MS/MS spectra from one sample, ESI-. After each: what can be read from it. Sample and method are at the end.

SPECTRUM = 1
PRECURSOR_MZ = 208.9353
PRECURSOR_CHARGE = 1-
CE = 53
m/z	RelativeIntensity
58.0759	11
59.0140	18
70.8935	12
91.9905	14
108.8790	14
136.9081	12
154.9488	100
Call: Reads as inorganic or metal-containing ion. This scan alone may not settle the call. RT = 552 s

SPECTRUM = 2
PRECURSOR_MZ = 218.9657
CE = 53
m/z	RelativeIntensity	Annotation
68.9958	100	CF3-
69.9704	6
91.9895	7
112.9872	26
154.9490	11
Call: C3H2ClF6O2-; most likely C3H2F6O2 as [M+Cl]-. No structure assigned. RT = 565 s.
Chance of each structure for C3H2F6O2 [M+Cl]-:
0.57 1,1,1,3,3,3-hexafluoropropane-2,2-diol, OC(O)(C(F)(F)F)C(F)(F)F
0.43 other

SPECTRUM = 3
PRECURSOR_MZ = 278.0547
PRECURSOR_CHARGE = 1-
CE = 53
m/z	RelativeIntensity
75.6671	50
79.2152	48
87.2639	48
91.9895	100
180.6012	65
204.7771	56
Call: Tentative composition C8H13N3O6P-. This scan alone may not settle the call. Some main peaks are unassigned, so the spectrum may be mixed. RT = 561 s

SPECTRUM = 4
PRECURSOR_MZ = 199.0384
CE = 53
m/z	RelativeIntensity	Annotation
78.9595	100	O3P-
91.9934	3
125.0025	9
136.1624	3
151.0867	3
163.8414	5
187.2115	3
199.0388	3	C5H12O6P- (precursor)
Call: C5H12O6P-; most likely C5H13O6P as [M-H]-. No structure assigned. RT = 562 s

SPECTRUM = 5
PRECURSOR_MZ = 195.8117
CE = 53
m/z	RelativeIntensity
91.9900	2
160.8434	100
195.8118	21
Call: Reads as inorganic or metal-containing ion. This scan alone may not settle the call. The spectrum may be mixed. RT = 555 s

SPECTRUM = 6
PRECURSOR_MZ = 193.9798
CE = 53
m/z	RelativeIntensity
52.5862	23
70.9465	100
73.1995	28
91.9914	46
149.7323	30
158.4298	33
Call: Reads as inorganic or metal-containing ion. This scan alone may not settle the call. RT = 552 s

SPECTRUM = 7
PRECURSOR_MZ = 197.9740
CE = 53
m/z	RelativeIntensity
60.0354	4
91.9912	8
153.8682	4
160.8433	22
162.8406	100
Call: Reads as inorganic or metal-containing ion. The spectrum may be mixed. RT = 555 s

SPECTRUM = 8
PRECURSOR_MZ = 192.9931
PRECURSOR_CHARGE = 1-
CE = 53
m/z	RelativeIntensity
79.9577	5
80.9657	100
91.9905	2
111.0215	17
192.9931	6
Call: Reads as inorganic or metal-containing ion. RT = 558 s

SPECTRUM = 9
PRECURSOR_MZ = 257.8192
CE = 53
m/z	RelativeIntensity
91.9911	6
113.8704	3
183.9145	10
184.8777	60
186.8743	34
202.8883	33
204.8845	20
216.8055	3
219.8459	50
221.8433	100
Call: Reads as inorganic or metal-containing ion. RT = 558 s

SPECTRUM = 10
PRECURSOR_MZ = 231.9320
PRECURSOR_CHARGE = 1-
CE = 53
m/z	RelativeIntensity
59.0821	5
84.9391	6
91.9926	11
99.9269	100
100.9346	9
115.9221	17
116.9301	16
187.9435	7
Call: Reads as inorganic or metal-containing ion. RT = 558 s

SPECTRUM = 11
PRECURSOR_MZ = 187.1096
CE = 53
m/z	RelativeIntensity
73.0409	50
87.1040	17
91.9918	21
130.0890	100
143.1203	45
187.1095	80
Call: Neutral losses: CO2 to 143.1203. Small ions: 73.0409 C2H5N2O-. Formula: undetermined. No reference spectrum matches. RT = 565 s

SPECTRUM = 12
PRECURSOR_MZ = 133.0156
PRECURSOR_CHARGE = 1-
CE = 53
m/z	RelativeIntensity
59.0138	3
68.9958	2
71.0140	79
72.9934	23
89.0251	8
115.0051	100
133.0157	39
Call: Neutral losses: H2O to 115.0051, C2H4O2 to 72.9934. Small ions: 72.9934 C2HO3-, 71.0140 C3H3O2-. Formula: undetermined. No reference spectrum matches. RT = 561 s

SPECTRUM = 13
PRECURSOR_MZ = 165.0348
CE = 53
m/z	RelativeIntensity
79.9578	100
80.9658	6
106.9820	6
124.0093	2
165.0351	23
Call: Reads as inorganic or metal-containing ion. The spectrum may be mixed. RT = 564 s

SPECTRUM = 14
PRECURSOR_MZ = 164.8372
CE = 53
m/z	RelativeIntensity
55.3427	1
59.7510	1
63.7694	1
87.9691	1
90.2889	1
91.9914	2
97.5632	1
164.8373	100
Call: Reads as inorganic or metal-containing ion. This scan alone may not settle the call. RT = 558 s

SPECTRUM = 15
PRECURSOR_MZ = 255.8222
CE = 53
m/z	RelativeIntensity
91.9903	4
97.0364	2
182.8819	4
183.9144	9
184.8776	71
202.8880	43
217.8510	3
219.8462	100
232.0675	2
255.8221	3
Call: Reads as inorganic or metal-containing ion. RT = 558 s

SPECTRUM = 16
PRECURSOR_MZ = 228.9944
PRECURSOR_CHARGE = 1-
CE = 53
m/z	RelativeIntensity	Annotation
68.9958	100	CF3-
112.9870	28
182.9896	7	C3HF6O2-
Call: Tentative composition C4H3F6O4-. RT = 558 s

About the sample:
Species: Mus musculus
Acquired on: Thermo Q Exactive Orbitrap
Preparation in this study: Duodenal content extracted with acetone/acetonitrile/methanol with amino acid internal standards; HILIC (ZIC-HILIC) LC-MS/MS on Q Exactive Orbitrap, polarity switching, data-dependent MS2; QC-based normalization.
Run details: treatment: vehicle (saline); material: duodenum intestinal content; time: 4 h after injection; treatment group: Vehicle; sample source: Intestinal content
Data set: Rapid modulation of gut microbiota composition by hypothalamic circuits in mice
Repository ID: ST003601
